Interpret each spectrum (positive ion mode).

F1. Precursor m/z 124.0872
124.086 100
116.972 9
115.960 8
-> Tentative composition C6H10N3+. This scan alone may not settle the call. Retention 11.4 min.

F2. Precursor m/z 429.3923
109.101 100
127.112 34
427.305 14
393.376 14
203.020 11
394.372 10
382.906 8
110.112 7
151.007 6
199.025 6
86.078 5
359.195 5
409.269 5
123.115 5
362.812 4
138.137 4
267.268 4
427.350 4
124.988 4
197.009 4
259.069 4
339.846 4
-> Tentative composition C26H53O4+. (p = 0.82). Retention 11.4 min.
Fragment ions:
109.101 C8H13+
127.112 C8H15O+

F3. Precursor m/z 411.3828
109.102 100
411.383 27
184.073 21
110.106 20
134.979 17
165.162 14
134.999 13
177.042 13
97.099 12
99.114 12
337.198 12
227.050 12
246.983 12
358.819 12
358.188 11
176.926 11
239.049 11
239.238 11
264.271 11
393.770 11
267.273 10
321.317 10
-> Tentative composition C26H51O3+. Some main peaks are unassigned, so the spectrum may be mixed. Retention 11.4 min.

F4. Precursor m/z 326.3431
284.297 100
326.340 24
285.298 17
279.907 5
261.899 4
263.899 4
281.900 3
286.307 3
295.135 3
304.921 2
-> Tentative composition C21H44NO+. This scan alone may not settle the call. Retention 11.4 min.

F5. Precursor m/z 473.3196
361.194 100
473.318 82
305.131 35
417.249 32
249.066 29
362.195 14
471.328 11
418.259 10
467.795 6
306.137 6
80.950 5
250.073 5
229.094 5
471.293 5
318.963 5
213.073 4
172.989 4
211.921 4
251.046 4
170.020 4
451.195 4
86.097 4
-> Likely formula C29H45O3P ([M+H]+, ion C29H46O3P+). (p = 0.90). Retention 11.5 min.
Possible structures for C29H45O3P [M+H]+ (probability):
CC(C)(C)c1ccc(OP(C)(=O)Oc2ccc(C(C)(C)C)cc2C(C)(C)C)c(C(C)(C)C)c1 0.25
bis(2,4-ditert-butylphenyl) methyl phosphite, COP(Oc1ccc(C(C)(C)C)cc1C(C)(C)C)Oc1ccc(C(C)(C)C)cc1C(C)(C)C 0.14
Cc1cc(C(C)(C)C)c(OP(O)Oc2ccc(C(C)(C)C)cc2C(C)(C)C)c(C(C)(C)C)c1 0.11
none of these 0.50
Fragment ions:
249.066 C13H14O3P+
305.131 C17H22O3P+ (loss of C12H24)
361.194 C21H30O3P+ (loss of C8H16)
473.318 C29H46O3P+ precursor

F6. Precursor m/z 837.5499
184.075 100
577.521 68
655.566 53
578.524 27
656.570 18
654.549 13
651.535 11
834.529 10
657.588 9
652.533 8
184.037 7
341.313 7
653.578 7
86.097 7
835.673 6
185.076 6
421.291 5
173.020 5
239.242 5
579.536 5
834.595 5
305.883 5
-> Tentatively the lipid PS 40:6 (C46H78NO10P, [M+H]+). The selected precursor is its M+1 isotope peak. (p = 0.66). Retention 11.5 min.

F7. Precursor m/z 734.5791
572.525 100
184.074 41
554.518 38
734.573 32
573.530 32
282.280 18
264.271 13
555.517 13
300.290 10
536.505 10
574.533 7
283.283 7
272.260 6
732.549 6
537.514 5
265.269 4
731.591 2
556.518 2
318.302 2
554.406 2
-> Losses from the precursor: C6H10O5 to 572.525, C6H12O6 to 554.518. Formula: undetermined. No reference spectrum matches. Retention 11.6 min.

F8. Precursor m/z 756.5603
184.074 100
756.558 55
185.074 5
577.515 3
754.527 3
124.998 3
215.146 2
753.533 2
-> Likely formula C42H78NO8P ([M+H]+, ion C42H79NO8P+). This scan alone may not settle the call. (p = 0.85). Retention 11.6 min.
Fragment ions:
184.074 C5H15NO4P+
756.558 C42H79NO8P+ precursor

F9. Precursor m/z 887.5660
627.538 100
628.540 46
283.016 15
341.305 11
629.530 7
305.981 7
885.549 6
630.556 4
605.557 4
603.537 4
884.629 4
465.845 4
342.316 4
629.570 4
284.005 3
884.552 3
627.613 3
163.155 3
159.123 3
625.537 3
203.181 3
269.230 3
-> Likely formula C47H83O13P ([M+H]+, ion C47H84O13P+). Likely class: Glycerophospholipids. (p = 0.75). Retention 11.8 min.
Fragment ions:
283.016 C15H8O4P+
341.305 C21H41O3+
603.537 C39H71O4+
627.538 C41H71O4+

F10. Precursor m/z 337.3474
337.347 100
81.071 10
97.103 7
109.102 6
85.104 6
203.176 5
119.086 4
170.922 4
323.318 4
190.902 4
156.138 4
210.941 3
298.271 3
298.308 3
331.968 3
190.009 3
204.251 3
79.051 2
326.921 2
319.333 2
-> Tentative composition C23H45O+. This scan alone may not settle the call. Retention 11.8 min.

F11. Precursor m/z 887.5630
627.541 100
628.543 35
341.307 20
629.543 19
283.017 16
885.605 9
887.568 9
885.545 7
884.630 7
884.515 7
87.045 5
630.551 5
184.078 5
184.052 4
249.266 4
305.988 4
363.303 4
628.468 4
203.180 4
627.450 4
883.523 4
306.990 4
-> Likely formula C47H83O13P ([M+H]+, ion C47H84O13P+). Likely class: Glycerophospholipids. (p = 0.79). Retention 11.8 min.
Fragment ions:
87.045 C4H7O2+
203.180 C15H23+
627.450 C35H63O9+
627.541 C38H76O4P+
887.568 C47H84O13P+ precursor

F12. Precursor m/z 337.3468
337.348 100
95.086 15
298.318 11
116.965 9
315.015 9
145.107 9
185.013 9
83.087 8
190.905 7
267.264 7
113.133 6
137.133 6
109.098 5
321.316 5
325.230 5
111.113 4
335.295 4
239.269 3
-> Tentative composition C23H45O+. This scan alone may not settle the call. Retention 11.9 min.

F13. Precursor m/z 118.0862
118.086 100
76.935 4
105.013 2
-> Tentative composition C5H12NO2+. This scan alone may not settle the call. Retention 11.9 min.

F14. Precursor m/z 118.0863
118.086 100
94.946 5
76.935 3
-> Tentative composition C5H12NO2+. Retention 11.9 min.

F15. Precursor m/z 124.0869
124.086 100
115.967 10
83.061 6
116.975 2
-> Ion formula C6H10N3+; adduct and structure open. This scan alone may not settle the call. Retention 11.9 min.

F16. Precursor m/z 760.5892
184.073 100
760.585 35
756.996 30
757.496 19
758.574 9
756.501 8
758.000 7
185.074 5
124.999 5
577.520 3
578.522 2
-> Likely formula C42H82NO8P ([M+H]+, ion C42H83NO8P+). This scan alone may not settle the call. (p = 0.81). Retention 12.1 min.
Fragment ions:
124.999 C2H6O4P+
184.073 C5H15NO4P+
760.585 C42H83NO8P+ precursor

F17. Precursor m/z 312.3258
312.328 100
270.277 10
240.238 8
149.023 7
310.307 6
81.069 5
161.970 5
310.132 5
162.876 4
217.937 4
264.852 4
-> Tentative composition C20H42NO+. Retention 12.1 min.

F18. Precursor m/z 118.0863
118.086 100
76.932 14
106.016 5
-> Tentative composition C5H12NO2+. This scan alone may not settle the call. Retention 12.4 min.

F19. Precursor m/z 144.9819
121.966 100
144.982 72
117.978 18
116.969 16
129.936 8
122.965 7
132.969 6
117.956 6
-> Likely inorganic or metal-containing ion. (p = 0.80). Retention 12.4 min.

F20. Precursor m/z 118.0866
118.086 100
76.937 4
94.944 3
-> Tentative composition C5H12NO2+. Retention 12.5 min.

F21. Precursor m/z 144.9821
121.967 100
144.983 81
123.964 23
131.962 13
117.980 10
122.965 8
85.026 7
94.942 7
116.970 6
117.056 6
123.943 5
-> Likely inorganic or metal-containing ion. (p = 0.80). Retention 12.5 min.

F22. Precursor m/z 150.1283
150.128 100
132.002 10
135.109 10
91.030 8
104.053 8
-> Tentative composition C10H16N+. This scan alone may not settle the call. Retention 12.5 min.

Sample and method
Sample origin: Mus musculus
Acquired on: maXis
Preparation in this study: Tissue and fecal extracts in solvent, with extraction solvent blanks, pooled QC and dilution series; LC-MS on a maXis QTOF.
Sample: material: fetal intestine
Title: CalTech murine model autism study
Keywords: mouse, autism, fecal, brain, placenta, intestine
